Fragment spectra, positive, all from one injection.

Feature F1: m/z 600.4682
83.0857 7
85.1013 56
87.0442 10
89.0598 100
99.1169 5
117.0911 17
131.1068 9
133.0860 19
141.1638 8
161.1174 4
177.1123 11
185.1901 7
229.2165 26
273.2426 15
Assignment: [M+NH4]+ of C30H62O10; probably Polidocanol, CCCCCCCCCCCCOCCOCCOCCOCCOCCOCCOCCOCCOCCO or a near isomer. Likely class: Organooxygen compounds. Estimated probability 0.86. Eluted at 10.7 min.
Peak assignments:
  83.0857 C6H11+
  85.1013 C6H13+
  87.0442 C4H7O2+
  89.0598 C4H9O2+
  99.1169 C7H15+
  117.0911 C6H13O2+
  131.1068 C7H15O2+
  133.0860 C6H13O3+
  141.1638 C10H21+
  161.1174 C8H17O3+
  177.1123 C8H17O4+
  185.1901 C12H25O+
  229.2165 C14H29O2+
  273.2426 C16H33O3+

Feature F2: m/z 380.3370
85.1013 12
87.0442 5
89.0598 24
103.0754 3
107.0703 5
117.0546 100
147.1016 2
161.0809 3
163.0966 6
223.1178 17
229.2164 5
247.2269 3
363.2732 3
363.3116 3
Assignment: Tentatively 3,6,9,12-Tetraoxatetracosan-1-ol, CCCCCCCCCCCCOCCOCCOCCOCCO or a related isomer (C20H42O5, [M+NH4]+). Likely class: Organooxygen compounds. Estimated probability 0.67. Eluted at 10.9 min.
Peak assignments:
  85.1013 C6H13+
  87.0442 C4H7O2+
  107.0703 C4H11O3+
  117.0546 C5H9O3+
  163.0966 C7H15O4+
Possible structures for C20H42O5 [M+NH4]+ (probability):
  0.67 3,6,9,12-Tetraoxatetracosan-1-ol, CCCCCCCCCCCCOCCOCCOCCOCCO
  0.03 2-[2-[2-[2-(3-methylundecoxy)ethoxy]ethoxy]ethoxy]ethanol, CCCCCCCCC(C)CCOCCOCCOCCOCCO
  0.30 other

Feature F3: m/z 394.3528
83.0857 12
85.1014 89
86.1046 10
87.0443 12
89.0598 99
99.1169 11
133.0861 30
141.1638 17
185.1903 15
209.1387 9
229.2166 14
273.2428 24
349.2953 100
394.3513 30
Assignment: C21H48NO5+; most likely C21H44O5 as [M+NH4]+. No structure assigned. This scan alone may not settle the call. Estimated probability 0.84. Eluted at 10.7 min.
Peak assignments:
  83.0857 C6H11+
  85.1014 C6H13+
  87.0443 C4H7O2+
  99.1169 C7H15+
  141.1638 C10H21+
  185.1903 C12H25O+
  209.1387 C9H21O5+
  349.2953 C19H41O5+ (loss of C2H7N)
  394.3513 C21H48NO5+ precursor

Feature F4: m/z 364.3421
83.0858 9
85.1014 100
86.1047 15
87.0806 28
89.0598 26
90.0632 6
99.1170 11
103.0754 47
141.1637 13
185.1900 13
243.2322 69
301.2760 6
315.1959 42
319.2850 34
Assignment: Ion formula probably C20H46NO4+. Estimated probability 0.82. Eluted at 10.9 min.
Peak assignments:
  83.0858 C6H11+
  85.1014 C6H13+
  87.0806 C5H11O+
  99.1170 C7H15+
  103.0754 C5H11O2+
  141.1637 C10H21+
  185.1900 C12H25O+
  319.2850 C18H39O4+ (loss of C2H7N)

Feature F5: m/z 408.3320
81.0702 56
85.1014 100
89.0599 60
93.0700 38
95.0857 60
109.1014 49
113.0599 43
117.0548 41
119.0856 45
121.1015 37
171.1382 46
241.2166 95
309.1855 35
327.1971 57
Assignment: C21H46NO6+; most likely C21H42O6 as [M+NH4]+. No structure assigned. This scan alone may not settle the call. Estimated probability 0.90. Eluted at 10.7 min.
Peak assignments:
  81.0702 C6H9+
  85.1014 C6H13+
  93.0700 C7H9+
  95.0857 C7H11+
  109.1014 C8H13+
  113.0599 C6H9O2+
  117.0548 C5H9O3+
  119.0856 C9H11+
  121.1015 C9H13+
  171.1382 C10H19O2+

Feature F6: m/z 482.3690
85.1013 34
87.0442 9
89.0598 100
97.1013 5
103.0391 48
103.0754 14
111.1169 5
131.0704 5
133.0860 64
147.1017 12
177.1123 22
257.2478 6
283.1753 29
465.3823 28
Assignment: C24H52NO8+; most likely C24H48O8 as [M+NH4]+. No structure assigned. Estimated probability 0.82. Eluted at 10.9 min.
Peak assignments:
  85.1013 C6H13+
  87.0442 C4H7O2+
  89.0598 C4H9O2+
  97.1013 C7H13+
  103.0391 C4H7O3+
  103.0754 C5H11O2+
  111.1169 C8H15+
  131.0704 C6H11O3+
  133.0860 C6H13O3+
  147.1017 C7H15O3+
  177.1123 C8H17O4+
  257.2478 C16H33O2+
  283.1753 C12H27O7+
Possible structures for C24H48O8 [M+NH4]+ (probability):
  0.24 3,6,9,12,15,18-Hexaoxatriacontanoic acid, CCCCCCCCCCCCOCCOCCOCCOCCOCCOCC(=O)O
  0.76 other

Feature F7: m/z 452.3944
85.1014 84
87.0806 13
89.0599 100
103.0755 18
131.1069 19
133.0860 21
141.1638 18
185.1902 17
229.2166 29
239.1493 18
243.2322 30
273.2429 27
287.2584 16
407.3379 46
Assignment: C24H54NO6+; most likely C24H50O6 as [M+NH4]+. No structure assigned. Estimated probability 0.76. Eluted at 10.9 min.
Peak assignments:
  85.1014 C6H13+
  87.0806 C5H11O+
  103.0755 C5H11O2+
  131.1069 C7H15O2+
  141.1638 C10H21+
  185.1902 C12H25O+
  229.2166 C14H29O2+
  239.1493 C10H23O6+
  243.2322 C15H31O2+
  407.3379 C22H47O6+ (loss of C2H7N)

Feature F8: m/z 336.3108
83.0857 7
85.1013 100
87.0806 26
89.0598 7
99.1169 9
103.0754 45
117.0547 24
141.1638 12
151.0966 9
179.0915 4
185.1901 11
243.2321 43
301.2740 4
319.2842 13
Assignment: Tentatively Triethylene Glycol Monododecyl Ether, CCCCCCCCCCCCOCCOCCOCCO or a related isomer (C18H38O4, [M+NH4]+). Likely class: Organooxygen compounds. Estimated probability 0.60. Eluted at 10.9 min.
Peak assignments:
  83.0857 C6H11+
  85.1013 C6H13+
  87.0806 C5H11O+
  99.1169 C7H15+
  103.0754 C5H11O2+
  117.0547 C5H9O3+
  141.1638 C10H21+
  151.0966 C6H15O4+
  243.2321 C15H31O2+ (loss of C3H11NO2)
  301.2740 C18H37O3+ (loss of H2O + NH3)
  319.2842 C18H39O4+ (loss of NH3)

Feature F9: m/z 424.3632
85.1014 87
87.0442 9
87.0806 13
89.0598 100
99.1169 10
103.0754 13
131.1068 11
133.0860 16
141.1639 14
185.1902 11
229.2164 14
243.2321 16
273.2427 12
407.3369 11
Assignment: [M+NH4]+ of C22H46O6; probably Laureth-5, CCCCCCCCCCCCOCCOCCOCCOCCOCCO or a near isomer. Estimated probability 0.71. Eluted at 10.9 min.
Peak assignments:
  85.1014 C6H13+
  87.0442 C4H7O2+
  87.0806 C5H11O+
  99.1169 C7H15+
  103.0754 C5H11O2+
  131.1068 C7H15O2+
  141.1639 C10H21+
  185.1902 C12H25O+
  229.2164 C14H29O2+
  407.3369 C22H47O6+ (loss of NH3)

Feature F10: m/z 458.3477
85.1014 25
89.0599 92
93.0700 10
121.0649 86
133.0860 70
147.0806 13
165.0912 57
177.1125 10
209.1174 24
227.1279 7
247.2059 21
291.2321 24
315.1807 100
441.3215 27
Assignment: Tentatively CCCCCCCCCc1ccc(OCCOCCOCCOCCOCCO)cc1 or a related isomer (C25H44O6, [M+NH4]+). Estimated probability 0.51. Eluted at 10.8 min.
Peak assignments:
  85.1014 C6H13+
  93.0700 C7H9+
  121.0649 C8H9O+
  147.0806 C10H11O+
  165.0912 C10H13O2+
  209.1174 C12H17O3+
  227.1279 C12H19O4+
  247.2059 C17H27O+
  315.1807 C16H27O6+
  441.3215 C25H45O6+ (loss of NH3)
Possible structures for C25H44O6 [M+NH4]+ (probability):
  0.28 CCCCCCC(C)(C)c1ccc(OCCOCCOCCOCCOCCO)cc1
  0.14 CCCCCCCCCc1ccc(OCCOCCOCCOCCOCCO)cc1
  0.58 other

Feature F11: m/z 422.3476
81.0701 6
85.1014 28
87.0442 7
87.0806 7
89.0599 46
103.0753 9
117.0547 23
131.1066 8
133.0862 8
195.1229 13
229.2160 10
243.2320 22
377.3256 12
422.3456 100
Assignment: Ion formula probably C22H48NO6+. Estimated probability 0.72. Eluted at 11.0 min.
Peak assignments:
  81.0701 C6H9+
  85.1014 C6H13+
  87.0442 C4H7O2+
  87.0806 C5H11O+
  103.0753 C5H11O2+
  117.0547 C5H9O3+
  131.1066 C7H15O2+
  195.1229 C8H19O5+
  229.2160 C14H29O2+
  243.2320 C15H31O2+
  377.3256 C21H45O5+ (loss of CH3NO)
  422.3456 C22H48NO6+ precursor

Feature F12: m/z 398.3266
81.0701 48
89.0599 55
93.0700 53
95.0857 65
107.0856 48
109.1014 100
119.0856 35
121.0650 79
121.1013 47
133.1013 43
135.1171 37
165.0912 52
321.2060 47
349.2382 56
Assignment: C23H44NO4+; most likely C23H40O4 as [M+NH4]+. No structure assigned. Estimated probability 0.89. Eluted at 10.8 min.
Peak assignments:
  81.0701 C6H9+
  93.0700 C7H9+
  95.0857 C7H11+
  107.0856 C8H11+
  109.1014 C8H13+
  119.0856 C9H11+
  121.0650 C8H9O+
  121.1013 C9H13+
  133.1013 C10H13+
  135.1171 C10H15+
  165.0912 C10H13O2+

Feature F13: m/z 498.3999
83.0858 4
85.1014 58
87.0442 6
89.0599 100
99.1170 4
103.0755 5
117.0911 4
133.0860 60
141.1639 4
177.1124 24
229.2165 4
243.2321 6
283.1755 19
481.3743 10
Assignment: Tentatively CCCCCCCCCCCOCCOCCOCCOCCOCCOCCOCCO or a related isomer (C25H52O8, [M+NH4]+). Likely class: Organooxygen compounds. Estimated probability 0.50. Eluted at 10.7 min.
Peak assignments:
  85.1014 C6H13+
  87.0442 C4H7O2+
  89.0599 C4H9O2+
  99.1170 C7H15+
  103.0755 C5H11O2+
  133.0860 C6H13O3+
  177.1124 C8H17O4+
  243.2321 C15H31O2+
  283.1755 C12H27O7+
  481.3743 C25H53O8+ (loss of NH3)

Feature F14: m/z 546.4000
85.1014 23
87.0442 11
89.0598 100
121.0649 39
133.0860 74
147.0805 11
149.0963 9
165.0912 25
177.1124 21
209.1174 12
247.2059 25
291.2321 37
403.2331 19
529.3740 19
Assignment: Tentatively CCCCCCCCCc1ccc(OCCOCCOCCOCCOCCOCCOCCO)cc1 or a related isomer (C29H52O8, [M+NH4]+). Estimated probability 0.52. Eluted at 10.8 min.
Peak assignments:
  85.1014 C6H13+
  87.0442 C4H7O2+
  121.0649 C8H9O+
  147.0805 C10H11O+
  149.0963 C10H13O+
  165.0912 C10H13O2+
  209.1174 C12H17O3+
  247.2059 C17H27O+
  291.2321 C19H31O2+
  403.2331 C20H35O8+
  529.3740 C29H53O8+ (loss of NH3)
Possible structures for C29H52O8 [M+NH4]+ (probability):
  0.22 CCCCCCCCCc1ccc(OCCOCCOCCOCCOCCOCCOCCO)cc1
  0.18 CCCCCCC(C)(C)c1ccc(OCCOCCOCCOCCOCCOCCOCCO)cc1
  0.60 other

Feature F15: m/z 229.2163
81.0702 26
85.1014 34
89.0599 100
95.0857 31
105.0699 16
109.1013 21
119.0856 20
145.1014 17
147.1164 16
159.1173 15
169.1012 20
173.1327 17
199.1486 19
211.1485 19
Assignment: C14H29O2+; most likely C14H28O2 as [M+H]+. No structure assigned. Eluted at 10.7 min.

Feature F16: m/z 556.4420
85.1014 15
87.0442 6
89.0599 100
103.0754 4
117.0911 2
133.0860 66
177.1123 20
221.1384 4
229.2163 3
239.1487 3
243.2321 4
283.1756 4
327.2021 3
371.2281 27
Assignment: [M+NH4]+ of C28H58O9; probably Octaethylene glycol monododecyl ether, CCCCCCCCCCCCOCCOCCOCCOCCOCCOCCOCCOCCO or a near isomer. Likely class: Organooxygen compounds. Estimated probability 0.73. Eluted at 10.9 min.
Peak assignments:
  85.1014 C6H13+
  87.0442 C4H7O2+
  89.0599 C4H9O2+
  133.0860 C6H13O3+
  177.1123 C8H17O4+
  243.2321 C15H31O2+
  371.2281 C16H35O9+
Possible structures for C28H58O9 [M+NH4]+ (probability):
  0.73 Octaethylene glycol monododecyl ether, CCCCCCCCCCCCOCCOCCOCCOCCOCCOCCOCCOCCO
  0.27 other

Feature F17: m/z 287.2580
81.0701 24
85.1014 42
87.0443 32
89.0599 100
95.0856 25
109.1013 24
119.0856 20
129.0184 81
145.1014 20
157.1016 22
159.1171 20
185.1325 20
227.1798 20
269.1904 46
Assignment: Ion formula probably C17H35O3+. Eluted at 10.7 min.

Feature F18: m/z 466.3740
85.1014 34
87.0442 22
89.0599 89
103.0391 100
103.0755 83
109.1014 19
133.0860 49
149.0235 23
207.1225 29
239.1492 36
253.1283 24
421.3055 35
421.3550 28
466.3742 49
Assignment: Ion formula probably C24H52NO7+. Estimated probability 0.52. Eluted at 10.9 min.
Peak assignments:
  85.1014 C6H13+
  87.0442 C4H7O2+
  103.0391 C4H7O3+
  103.0755 C5H11O2+
  109.1014 C8H13+
  207.1225 C9H19O5+
  239.1492 C10H23O6+
  253.1283 C10H21O7+
  466.3742 C24H52NO7+ precursor
Possible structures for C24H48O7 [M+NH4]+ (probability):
  0.31 CCCCCCCCCCCCCCOCCOCCOCCOCCOCC(=O)O
  0.69 other

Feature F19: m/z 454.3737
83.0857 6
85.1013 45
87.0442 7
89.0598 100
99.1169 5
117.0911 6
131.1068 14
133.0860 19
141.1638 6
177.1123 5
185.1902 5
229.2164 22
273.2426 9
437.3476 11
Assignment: Tentatively CCCCCCCCCCCOCCOCCOCCOCCOCCOCCO or a related isomer (C23H48O7, [M+NH4]+). Estimated probability 0.51. Eluted at 10.6 min.
Peak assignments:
  83.0857 C6H11+
  85.1013 C6H13+
  87.0442 C4H7O2+
  89.0598 C4H9O2+
  99.1169 C7H15+
  117.0911 C6H13O2+
  131.1068 C7H15O2+
  133.0860 C6H13O3+
  141.1638 C10H21+
  177.1123 C8H17O4+
  185.1902 C12H25O+
  229.2164 C14H29O2+
  437.3476 C23H49O7+ (loss of NH3)

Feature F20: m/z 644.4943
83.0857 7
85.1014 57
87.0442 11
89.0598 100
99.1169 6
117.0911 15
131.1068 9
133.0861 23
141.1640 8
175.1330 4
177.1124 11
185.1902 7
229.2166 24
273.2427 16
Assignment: Tentatively CCCCCCCCCCCCOCCOCCOCCOCCOCCOCCOCCOCCOCCOCCO or a related isomer (C32H66O11, [M+NH4]+). Likely class: Organooxygen compounds. Estimated probability 0.52. Eluted at 10.7 min.
Peak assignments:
  83.0857 C6H11+
  85.1014 C6H13+
  87.0442 C4H7O2+
  89.0598 C4H9O2+
  99.1169 C7H15+
  117.0911 C6H13O2+
  131.1068 C7H15O2+
  133.0861 C6H13O3+
  141.1640 C10H21+
  177.1124 C8H17O4+
  185.1902 C12H25O+
  229.2166 C14H29O2+
  273.2427 C16H33O3+

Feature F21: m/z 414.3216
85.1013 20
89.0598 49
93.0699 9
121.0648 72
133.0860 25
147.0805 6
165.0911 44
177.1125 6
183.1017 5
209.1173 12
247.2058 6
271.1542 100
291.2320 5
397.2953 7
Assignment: C23H44NO5+; most likely C23H40O5 as [M+NH4]+. No structure assigned. Estimated probability 1.00. Eluted at 10.8 min.
Peak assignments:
  85.1013 C6H13+
  93.0699 C7H9+
  121.0648 C8H9O+
  147.0805 C10H11O+
  165.0911 C10H13O2+
  183.1017 C10H15O3+
  209.1173 C12H17O3+
  271.1542 C14H23O5+
  397.2953 C23H41O5+ (loss of NH3)
Possible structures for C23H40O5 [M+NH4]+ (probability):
  0.30 CCCCCCC(C)(C)c1ccc(OCCOCCOCCOCCO)cc1
  0.70 other

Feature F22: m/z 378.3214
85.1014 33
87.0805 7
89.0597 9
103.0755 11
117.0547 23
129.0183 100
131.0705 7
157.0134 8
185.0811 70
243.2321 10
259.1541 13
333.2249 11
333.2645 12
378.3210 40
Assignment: Ion formula probably C20H44NO5+. Eluted at 11.1 min.

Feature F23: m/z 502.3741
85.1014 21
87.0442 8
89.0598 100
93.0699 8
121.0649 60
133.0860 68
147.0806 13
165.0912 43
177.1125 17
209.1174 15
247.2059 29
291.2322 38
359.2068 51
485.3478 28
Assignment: Tentatively CCCCCCCCCc1ccc(OCCOCCOCCOCCOCCOCCO)cc1 or a related isomer (C27H48O7, [M+NH4]+). Likely class: Benzene and substituted derivatives. Estimated probability 0.51. Eluted at 10.8 min.
Peak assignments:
  85.1014 C6H13+
  87.0442 C4H7O2+
  93.0699 C7H9+
  121.0649 C8H9O+
  147.0806 C10H11O+
  165.0912 C10H13O2+
  209.1174 C12H17O3+
  247.2059 C17H27O+
  359.2068 C18H31O7+
  485.3478 C27H49O7+ (loss of NH3)
Possible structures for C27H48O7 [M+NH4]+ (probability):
  0.21 CCCCCCC(C)(C)c1ccc(OCCOCCOCCOCCOCCOCCO)cc1
  0.14 CCCCCCCCCc1ccc(OCCOCCOCCOCCOCCOCCO)cc1
  0.65 other

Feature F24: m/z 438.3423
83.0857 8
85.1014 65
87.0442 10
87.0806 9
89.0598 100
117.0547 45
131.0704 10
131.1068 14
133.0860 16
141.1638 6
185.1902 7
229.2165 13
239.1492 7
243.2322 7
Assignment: Ion formula probably C22H48NO7+. Estimated probability 0.53. Eluted at 11.0 min.
Peak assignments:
  83.0857 C6H11+
  85.1014 C6H13+
  87.0442 C4H7O2+
  87.0806 C5H11O+
  89.0598 C4H9O2+
  117.0547 C5H9O3+
  131.0704 C6H11O3+
  131.1068 C7H15O2+
  133.0860 C6H13O3+
  141.1638 C10H21+
  185.1902 C12H25O+
  229.2165 C14H29O2+
  239.1492 C10H23O6+
  243.2322 C15H31O2+

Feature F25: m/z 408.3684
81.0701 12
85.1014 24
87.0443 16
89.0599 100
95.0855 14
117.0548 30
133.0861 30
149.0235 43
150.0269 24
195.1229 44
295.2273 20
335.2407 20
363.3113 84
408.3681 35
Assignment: Tentatively 2-[2-[2-(2-tetradecoxyethoxy)ethoxy]ethoxy]ethanol, CCCCCCCCCCCCCCOCCOCCOCCOCCO or a related isomer (C22H46O5, [M+NH4]+). Estimated probability 0.50. Eluted at 11.0 min.
Peak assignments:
  81.0701 C6H9+
  85.1014 C6H13+
  87.0443 C4H7O2+
  95.0855 C7H11+
  117.0548 C5H9O3+
  195.1229 C8H19O5+
  363.3113 C20H43O5+ (loss of C2H7N)
  408.3681 C22H50NO5+ precursor
Possible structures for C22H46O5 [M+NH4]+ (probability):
  0.30 2-[2-[2-(2-tetradecoxyethoxy)ethoxy]ethoxy]ethanol, CCCCCCCCCCCCCCOCCOCCOCCOCCO
  0.70 other

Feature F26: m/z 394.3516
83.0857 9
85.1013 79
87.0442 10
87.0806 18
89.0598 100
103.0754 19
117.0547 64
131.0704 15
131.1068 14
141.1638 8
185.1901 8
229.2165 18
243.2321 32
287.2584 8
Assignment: C21H48NO5+; most likely C21H44O5 as [M+NH4]+. No structure assigned. Likely class: Organooxygen compounds. Estimated probability 0.89. Eluted at 11.0 min.
Peak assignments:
  83.0857 C6H11+
  85.1013 C6H13+
  87.0442 C4H7O2+
  87.0806 C5H11O+
  103.0754 C5H11O2+
  117.0547 C5H9O3+
  131.0704 C6H11O3+
  131.1068 C7H15O2+
  141.1638 C10H21+
  185.1901 C12H25O+
Possible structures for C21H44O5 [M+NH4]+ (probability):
  0.10 CCCCCCCCCCOCCOCC(C)OCC(C)OCC(C)O (in silico)
  0.90 other

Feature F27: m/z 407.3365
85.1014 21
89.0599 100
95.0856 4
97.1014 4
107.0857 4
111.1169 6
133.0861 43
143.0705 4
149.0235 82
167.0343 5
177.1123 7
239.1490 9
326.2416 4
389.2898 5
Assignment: Tentatively Laureth-5, CCCCCCCCCCCCOCCOCCOCCOCCOCCO or a related isomer (C22H46O6, [M+H]+). Likely class: Organooxygen compounds. Estimated probability 0.60. Eluted at 11.0 min.
Peak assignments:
  85.1014 C6H13+
  95.0856 C7H11+
  97.1014 C7H13+
  107.0857 C8H11+
  111.1169 C8H15+
  239.1490 C10H23O6+
Possible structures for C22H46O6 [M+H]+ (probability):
  0.28 Laureth-5, CCCCCCCCCCCCOCCOCCOCCOCCOCCO
  0.04 CCCCCCCCC(C)CCOCCOCCOCCOCCOCCO
  0.68 other

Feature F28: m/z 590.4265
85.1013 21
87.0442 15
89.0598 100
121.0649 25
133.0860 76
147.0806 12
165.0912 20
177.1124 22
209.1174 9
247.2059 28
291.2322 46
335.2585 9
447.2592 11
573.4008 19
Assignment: Tentatively CCCCCCCCCc1ccc(OCCOCCOCCOCCOCCOCCOCCOCCO)cc1 or a related isomer (C31H56O9, [M+NH4]+). Estimated probability 0.52. Eluted at 10.8 min.
Peak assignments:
  85.1013 C6H13+
  87.0442 C4H7O2+
  121.0649 C8H9O+
  147.0806 C10H11O+
  165.0912 C10H13O2+
  209.1174 C12H17O3+
  247.2059 C17H27O+
  291.2322 C19H31O2+
  447.2592 C22H39O9+
  573.4008 C31H57O9+ (loss of NH3)
Possible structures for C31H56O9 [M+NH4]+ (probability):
  0.30 CCCCCCCCCc1ccc(OCCOCCOCCOCCOCCOCCOCCOCCO)cc1
  0.20 CCCCCCC(C)(C)c1ccc(OCCOCCOCCOCCOCCOCCOCCOCCO)cc1
  0.50 other

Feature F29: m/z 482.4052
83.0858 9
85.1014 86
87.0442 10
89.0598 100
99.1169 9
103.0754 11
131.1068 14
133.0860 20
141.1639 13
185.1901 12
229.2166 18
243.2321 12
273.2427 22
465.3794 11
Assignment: Tentatively CCCCCCCCCCCCCOCCOCCOCCOCCOCCOCCO or a related isomer (C25H52O7, [M+NH4]+). Likely class: Organooxygen compounds. Estimated probability 0.51. Eluted at 11.0 min.
Peak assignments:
  83.0858 C6H11+
  85.1014 C6H13+
  87.0442 C4H7O2+
  99.1169 C7H15+
  103.0754 C5H11O2+
  131.1068 C7H15O2+
  141.1639 C10H21+
  185.1901 C12H25O+
  229.2166 C14H29O2+
  243.2321 C15H31O2+
  465.3794 C25H53O7+ (loss of NH3)

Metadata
Source given for the study: environmental samples
Acquired on: Q Exactive
Study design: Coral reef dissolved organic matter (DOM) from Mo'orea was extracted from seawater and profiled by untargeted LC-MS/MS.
Setting: coral reef, Mo'orea
Material: seawater DOM (PPL extract)
Method: Q Exactive LC-MS/MS, PPL extract
Data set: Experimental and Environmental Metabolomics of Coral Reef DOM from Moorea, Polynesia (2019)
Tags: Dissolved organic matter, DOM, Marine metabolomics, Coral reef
